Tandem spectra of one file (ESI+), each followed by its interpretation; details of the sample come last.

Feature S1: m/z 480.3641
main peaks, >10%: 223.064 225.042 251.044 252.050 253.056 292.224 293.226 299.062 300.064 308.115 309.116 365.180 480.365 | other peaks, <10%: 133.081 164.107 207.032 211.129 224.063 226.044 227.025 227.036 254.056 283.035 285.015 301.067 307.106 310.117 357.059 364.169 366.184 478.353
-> Ion formula C26H51NNaO5+; adduct and structure open. Another ion of the same compound would help confirm this. Retention 7.0 min.

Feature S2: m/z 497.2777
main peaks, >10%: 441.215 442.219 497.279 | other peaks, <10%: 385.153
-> Likely formula C28H43O4P ([M+Na]+, ion C28H43NaO4P+). Class: Organic phosphoric acids and derivatives. Another ion of the same compound would help confirm this. (p = 0.84). Retention 7.0 min.
Peak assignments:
385.153 C20H27NaO4P+
441.215 C24H35NaO4P+ (loss of C4H8)
497.279 C28H43NaO4P+ precursor

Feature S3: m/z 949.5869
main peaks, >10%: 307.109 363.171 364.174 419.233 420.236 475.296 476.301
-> Best ion formula, uncertain: C56H87O8P2+. (p = 0.68). Retention 7.0 min.
Chance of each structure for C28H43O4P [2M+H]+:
bis(2,4-ditert-butylphenyl) hydrogen phosphate, CC(C)(C)c1ccc(OP(=O)(O)Oc2ccc(C(C)(C)C)cc2C(C)(C)C)c(C(C)(C)C)c1, p=0.30
not listed, p=0.70

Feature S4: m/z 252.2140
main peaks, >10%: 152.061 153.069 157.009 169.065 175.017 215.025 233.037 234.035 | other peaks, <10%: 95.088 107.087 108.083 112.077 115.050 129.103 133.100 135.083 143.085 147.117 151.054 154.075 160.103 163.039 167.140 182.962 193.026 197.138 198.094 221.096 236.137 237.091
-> No annotation. Retention 7.1 min.

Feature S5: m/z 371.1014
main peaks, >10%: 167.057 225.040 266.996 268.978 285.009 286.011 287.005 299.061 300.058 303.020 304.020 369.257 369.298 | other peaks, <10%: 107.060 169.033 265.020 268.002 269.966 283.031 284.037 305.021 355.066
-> Reads as siloxane background ion. (p = 0.95). Retention 7.1 min.

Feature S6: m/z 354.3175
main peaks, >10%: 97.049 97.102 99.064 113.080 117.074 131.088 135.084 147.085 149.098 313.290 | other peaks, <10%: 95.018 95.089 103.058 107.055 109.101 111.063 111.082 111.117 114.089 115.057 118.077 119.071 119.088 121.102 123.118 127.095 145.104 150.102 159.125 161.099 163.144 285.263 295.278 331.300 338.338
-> Small ions: 123.118 C9H15+, 121.102 C9H13+, 111.117 C8H15+, 97.102 C7H13+. Retention 7.2 min.

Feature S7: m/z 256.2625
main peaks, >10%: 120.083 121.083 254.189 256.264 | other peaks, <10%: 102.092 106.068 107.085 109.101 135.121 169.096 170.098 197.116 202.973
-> Best ion formula, uncertain: C16H34NO+. This scan alone may not settle the call. Some main peaks are unassigned, so the spectrum may be mixed. Retention 7.3 min.

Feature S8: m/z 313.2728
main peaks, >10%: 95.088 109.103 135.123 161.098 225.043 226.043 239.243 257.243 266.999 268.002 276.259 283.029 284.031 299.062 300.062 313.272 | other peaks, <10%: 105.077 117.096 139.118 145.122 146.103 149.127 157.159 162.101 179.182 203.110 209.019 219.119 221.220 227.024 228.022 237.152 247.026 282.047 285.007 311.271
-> Best ion formula, uncertain: C19H37O3+. This scan alone may not settle the call. Some main peaks are unassigned, so the spectrum may be mixed. Retention 7.3 min.

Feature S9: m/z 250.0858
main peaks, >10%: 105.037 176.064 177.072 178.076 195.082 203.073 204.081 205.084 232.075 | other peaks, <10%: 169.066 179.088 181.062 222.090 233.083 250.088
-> Best ion formula, uncertain: C16H12NO2+. This spectrum alone may not be enough to confirm it. (p = 0.51). Retention 7.4 min.
Peak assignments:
169.066 C12H9O+ (loss of C4H3NO)
203.073 C15H9N+•
204.081 C15H10N+ (loss of CH2O2)
222.090 C15H12NO+ (loss of CO)
232.075 C16H10NO+ (loss of H2O)
250.088 C16H12NO2+ precursor

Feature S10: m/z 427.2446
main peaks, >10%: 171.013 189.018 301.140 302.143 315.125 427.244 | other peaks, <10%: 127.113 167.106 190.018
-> Best ion formula, uncertain: C24H36NaO5+. This scan alone may not settle the call. (p = 0.72). Retention 7.4 min.
Peak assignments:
127.113 C8H15O+
167.106 C10H15O2+
301.140 C16H22NaO4+
427.244 C24H36NaO5+ precursor

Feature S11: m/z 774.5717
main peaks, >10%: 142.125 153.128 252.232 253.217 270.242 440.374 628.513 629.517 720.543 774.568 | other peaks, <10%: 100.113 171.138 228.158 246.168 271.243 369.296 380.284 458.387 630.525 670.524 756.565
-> Tentatively Rhizoleucinoside, CCCCCCCC(CC(=O)NC(CO)CC(C)C)OC(=O)CC(CCCCCCC)OC(=O)CC(CCCCCCC)OC1OC(C)C(O)C(O)C1O or a related isomer (C42H79NO11, [M+H]+). Class: Fatty Acyls. (p = 0.58). Retention 7.4 min.
Chance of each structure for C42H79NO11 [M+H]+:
Rhizoleucinoside, CCCCCCCC(CC(=O)NC(CO)CC(C)C)OC(=O)CC(CCCCCCC)OC(=O)CC(CCCCCCC)OC1OC(C)C(O)C(O)C1O, p=0.58
not listed, p=0.42
Peak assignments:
100.113 C6H14N+
153.128 C10H17O+
171.138 C10H19O2+
252.232 C16H30NO+
253.217 C16H29O2+
270.242 C16H32NO2+
440.374 C26H50NO4+
458.387 C26H52NO5+
628.513 C36H70NO7+
670.524 C38H72NO8+
720.543 C42H74NO8+ (loss of 3 H2O)
756.565 C42H78NO10+ (loss of H2O)
774.568 C42H80NO11+ precursor

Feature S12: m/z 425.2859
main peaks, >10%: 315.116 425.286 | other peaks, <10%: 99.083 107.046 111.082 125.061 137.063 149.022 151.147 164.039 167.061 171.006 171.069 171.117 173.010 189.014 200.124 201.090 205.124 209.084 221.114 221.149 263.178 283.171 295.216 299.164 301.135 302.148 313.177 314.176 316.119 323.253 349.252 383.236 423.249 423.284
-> Small ions: 171.117 C13H15+, 125.061 C7H9O2+. Retention 7.5 min.

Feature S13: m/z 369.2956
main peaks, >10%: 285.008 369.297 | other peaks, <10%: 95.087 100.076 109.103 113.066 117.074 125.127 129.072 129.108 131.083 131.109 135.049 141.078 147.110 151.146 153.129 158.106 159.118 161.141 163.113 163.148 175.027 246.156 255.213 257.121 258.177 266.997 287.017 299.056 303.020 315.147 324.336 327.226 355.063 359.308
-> Small ions: 163.148 C12H19+, 163.113 C11H15O+, 159.118 C12H15+. Retention 7.5 min.

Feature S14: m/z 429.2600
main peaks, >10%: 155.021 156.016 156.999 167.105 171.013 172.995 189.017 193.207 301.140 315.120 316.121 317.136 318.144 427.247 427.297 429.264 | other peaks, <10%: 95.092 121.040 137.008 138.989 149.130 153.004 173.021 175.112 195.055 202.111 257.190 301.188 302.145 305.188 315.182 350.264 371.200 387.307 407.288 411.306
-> Best ion formula, uncertain: C24H38NaO5+. Retention 7.5 min.

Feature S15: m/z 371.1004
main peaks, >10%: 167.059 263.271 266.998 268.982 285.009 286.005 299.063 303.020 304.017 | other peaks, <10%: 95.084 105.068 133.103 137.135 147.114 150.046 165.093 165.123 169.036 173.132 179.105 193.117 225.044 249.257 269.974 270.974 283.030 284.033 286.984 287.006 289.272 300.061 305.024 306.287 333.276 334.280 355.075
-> Reads as siloxane background ion. (p = 0.95). Retention 7.6 min.

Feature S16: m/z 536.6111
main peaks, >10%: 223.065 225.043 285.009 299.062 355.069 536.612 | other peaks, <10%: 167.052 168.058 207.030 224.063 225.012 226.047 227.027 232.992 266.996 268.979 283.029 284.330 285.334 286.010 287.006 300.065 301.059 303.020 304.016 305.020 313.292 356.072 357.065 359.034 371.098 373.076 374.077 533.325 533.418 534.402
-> Reads as siloxane background ion. (p = 0.95). Retention 7.6 min.

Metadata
MS platform: maXis
Method: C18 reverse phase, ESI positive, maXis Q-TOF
Run type: blank
Dataset: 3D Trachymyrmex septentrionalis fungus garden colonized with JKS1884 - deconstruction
